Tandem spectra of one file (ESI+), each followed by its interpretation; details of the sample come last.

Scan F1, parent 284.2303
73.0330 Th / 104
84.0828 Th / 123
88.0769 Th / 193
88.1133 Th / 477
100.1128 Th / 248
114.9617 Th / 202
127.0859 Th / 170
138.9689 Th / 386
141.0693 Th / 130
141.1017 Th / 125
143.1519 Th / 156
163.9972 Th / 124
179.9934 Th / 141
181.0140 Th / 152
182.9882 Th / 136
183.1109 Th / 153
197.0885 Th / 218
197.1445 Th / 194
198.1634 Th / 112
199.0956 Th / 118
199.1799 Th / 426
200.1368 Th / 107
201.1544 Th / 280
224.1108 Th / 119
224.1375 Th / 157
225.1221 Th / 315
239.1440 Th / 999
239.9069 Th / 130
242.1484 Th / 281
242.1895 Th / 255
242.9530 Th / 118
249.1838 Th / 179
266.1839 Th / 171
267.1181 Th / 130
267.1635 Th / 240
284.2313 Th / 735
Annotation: Low-mass fragments fit 100.1128 C6H14N+. Retention time: 12 s.

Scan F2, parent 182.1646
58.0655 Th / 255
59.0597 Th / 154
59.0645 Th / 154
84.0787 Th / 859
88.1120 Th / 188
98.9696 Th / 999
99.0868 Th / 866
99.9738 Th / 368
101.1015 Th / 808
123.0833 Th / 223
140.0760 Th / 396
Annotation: Low-mass fragments fit 88.1120 C5H14N+, 59.0597 C2H7N2+, 58.0655 C3H8N+. Retention time: 15 s.

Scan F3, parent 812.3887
155.0700 Th / 54 [C8H11O3+]
173.0805 Th / 57 [C8H13O4+]
217.1064 Th / 92 [C10H17O5+]
261.1322 Th / 15 [C12H21O6+]
323.1699 Th / 12 [C14H27O8+]
327.1442 Th / 9
345.1547 Th / 24 [C16H25O8+]
371.1694 Th / 10
389.1801 Th / 108 [C18H29O9+]
433.2063 Th / 258 [C20H33O10+]
434.2101 Th / 10
451.2177 Th / 21 [C20H35O11+]
477.2333 Th / 16 [C22H37O11+]
543.2430 Th / 9
561.2537 Th / 121 [C26H41O13+]
605.2779 Th / 90 [C28H45O14+]
649.3041 Th / 181 [C30H49O15+]
667.3142 Th / 30 [C30H51O16+]
693.3342 Th / 11
759.3378 Th / 10
777.3522 Th / 292 [C36H57O18+ loss of H2O + NH3]
795.3611 Th / 60 [C36H59O19+ loss of NH3]
812.3900 Th / 999 [C36H62NO19+ (precursor)]
Annotation: Likely formula C36H58O19 ([M+NH4]+, ion C36H62NO19+). Confidence 0.90. Retention time: 20 s.
Possible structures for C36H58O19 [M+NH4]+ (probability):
  O=C(O)CCCCC(=O)OCCOCCOC(=O)CCCCC(=O)OCCOCCOC(=O)CCCCC(=O)OCCOCCOC(=O)CCCCC(=O)O (in silico): 22%
  none of these: 78%

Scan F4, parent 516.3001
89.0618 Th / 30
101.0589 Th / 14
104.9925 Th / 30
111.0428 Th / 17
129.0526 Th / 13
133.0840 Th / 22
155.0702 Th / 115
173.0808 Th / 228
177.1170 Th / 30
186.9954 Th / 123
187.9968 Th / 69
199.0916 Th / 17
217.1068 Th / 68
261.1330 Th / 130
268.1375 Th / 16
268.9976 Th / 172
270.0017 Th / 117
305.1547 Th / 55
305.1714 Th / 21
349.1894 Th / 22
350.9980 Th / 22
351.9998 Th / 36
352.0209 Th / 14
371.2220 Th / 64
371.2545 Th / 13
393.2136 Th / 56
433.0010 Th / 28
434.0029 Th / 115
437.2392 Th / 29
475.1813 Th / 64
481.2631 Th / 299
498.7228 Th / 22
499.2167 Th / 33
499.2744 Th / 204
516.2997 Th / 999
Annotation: Mass differences fit NH3 to 499.2744, H2O + NH3 to 481.2631. Retention time: 21 s.

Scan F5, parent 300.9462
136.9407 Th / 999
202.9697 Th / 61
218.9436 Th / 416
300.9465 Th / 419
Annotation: Reads as inorganic or metal-containing ion. Confidence 0.80. Retention time: 24 s.

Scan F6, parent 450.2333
155.0709 Th / 191 [C8H11O3+]
173.0806 Th / 48 [C8H13O4+]
217.1072 Th / 56 [C10H17O5+]
389.1800 Th / 83 [C18H29O9+ loss of C2H7NO]
433.2071 Th / 999 [C20H33O10+ loss of NH3]
450.2338 Th / 352 [C20H36NO10+ (precursor)]
Annotation: [M+NH4]+ of C20H32O10, probably 1,4,7,14,17,20-hexaoxacyclohexacosane-8,13,21,26-tetrone, O=C1CCCCC(=O)OCCOCCOC(=O)CCCCC(=O)OCCOCCO1. Confidence 0.74. Retention time: 24 s.
Possible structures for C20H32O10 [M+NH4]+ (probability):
  1,4,7,14,17,20-hexaoxacyclohexacosane-8,13,21,26-tetrone, O=C1CCCCC(=O)OCCOCCOC(=O)CCCCC(=O)OCCOCCO1: 74%
  none of these: 26%

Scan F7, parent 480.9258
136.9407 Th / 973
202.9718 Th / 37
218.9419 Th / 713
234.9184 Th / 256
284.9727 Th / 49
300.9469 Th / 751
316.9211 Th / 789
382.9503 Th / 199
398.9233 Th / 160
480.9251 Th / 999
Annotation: Reads as inorganic or metal-containing ion. Confidence 0.80. Retention time: 24 s.

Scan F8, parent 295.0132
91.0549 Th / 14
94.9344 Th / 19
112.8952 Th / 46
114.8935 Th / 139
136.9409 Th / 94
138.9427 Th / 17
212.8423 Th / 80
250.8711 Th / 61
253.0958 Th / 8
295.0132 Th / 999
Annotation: Reads as inorganic or metal-containing ion. Confidence 0.80. Retention time: 26 s.

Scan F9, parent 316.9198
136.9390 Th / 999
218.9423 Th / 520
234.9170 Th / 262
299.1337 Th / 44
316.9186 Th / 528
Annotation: Reads as salt cluster ion (C4H9O8PNaK2+). Confidence 0.97. Retention time: 26 s.

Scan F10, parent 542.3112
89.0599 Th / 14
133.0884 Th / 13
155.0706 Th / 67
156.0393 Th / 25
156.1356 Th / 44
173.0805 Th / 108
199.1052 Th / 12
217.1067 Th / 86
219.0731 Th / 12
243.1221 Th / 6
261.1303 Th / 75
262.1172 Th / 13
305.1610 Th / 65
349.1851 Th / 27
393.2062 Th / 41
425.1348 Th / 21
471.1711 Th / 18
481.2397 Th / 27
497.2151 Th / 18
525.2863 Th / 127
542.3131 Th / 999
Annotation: Mass differences fit NH3 to 525.2863. Low-mass fragments fit 89.0599 C4H9O2+. Retention time: 27 s.

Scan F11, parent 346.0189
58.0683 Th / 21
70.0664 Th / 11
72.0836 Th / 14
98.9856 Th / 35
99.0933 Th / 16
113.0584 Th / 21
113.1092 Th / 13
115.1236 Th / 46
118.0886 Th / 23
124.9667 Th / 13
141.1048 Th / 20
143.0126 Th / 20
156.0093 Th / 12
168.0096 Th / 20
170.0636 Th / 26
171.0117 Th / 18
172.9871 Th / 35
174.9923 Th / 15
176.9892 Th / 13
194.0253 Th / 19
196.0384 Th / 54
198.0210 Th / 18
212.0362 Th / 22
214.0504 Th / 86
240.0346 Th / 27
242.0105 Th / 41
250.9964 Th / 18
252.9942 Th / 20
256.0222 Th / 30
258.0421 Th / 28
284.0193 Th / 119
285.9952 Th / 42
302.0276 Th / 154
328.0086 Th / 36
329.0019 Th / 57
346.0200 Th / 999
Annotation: Reads as metal adduct ion. Confidence 0.65. Retention time: 29 s.

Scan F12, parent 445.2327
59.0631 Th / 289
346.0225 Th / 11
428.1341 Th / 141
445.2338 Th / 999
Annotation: Ion formula C24H33N2O6+; adduct and structure open. Another ion of the same compound would help confirm this. Retention time: 30 s.

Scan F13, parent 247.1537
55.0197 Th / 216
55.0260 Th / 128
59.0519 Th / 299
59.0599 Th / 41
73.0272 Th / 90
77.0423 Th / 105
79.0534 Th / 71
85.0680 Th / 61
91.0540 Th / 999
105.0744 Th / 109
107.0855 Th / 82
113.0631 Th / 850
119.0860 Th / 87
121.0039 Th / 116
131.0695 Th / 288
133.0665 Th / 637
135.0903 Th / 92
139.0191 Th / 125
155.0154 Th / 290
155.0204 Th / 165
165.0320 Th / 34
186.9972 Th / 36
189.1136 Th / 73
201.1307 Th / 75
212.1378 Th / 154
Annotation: Ion formula C12H23O5+; adduct and structure open. A better scan would help confirm this. Retention time: 31 s.

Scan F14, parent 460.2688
107.0866 Th / 25
119.0862 Th / 562 [C9H11+]
135.0806 Th / 175 [C9H11O+]
281.1380 Th / 110 [C15H21O5+]
295.1190 Th / 23
415.2118 Th / 755 [C24H31O6+ loss of C2H7N]
460.2690 Th / 999 [C26H38NO6+ (precursor)]
Annotation: Ion formula probably C26H38NO6+. Confidence 0.59. Retention time: 32 s.

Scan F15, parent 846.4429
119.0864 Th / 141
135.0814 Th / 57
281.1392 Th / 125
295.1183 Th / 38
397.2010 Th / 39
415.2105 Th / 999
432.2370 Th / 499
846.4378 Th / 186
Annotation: Low-mass fragments fit 135.0814 C9H11O+, 119.0864 C9H11+. Retention time: 35 s.

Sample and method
Species: Homo sapiens
Study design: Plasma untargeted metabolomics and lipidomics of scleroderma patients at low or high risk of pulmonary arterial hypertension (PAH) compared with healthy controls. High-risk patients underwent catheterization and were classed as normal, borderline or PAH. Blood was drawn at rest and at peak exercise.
Clinical group: healthy control
Treatment: peak exercise
Material: plasma
Method: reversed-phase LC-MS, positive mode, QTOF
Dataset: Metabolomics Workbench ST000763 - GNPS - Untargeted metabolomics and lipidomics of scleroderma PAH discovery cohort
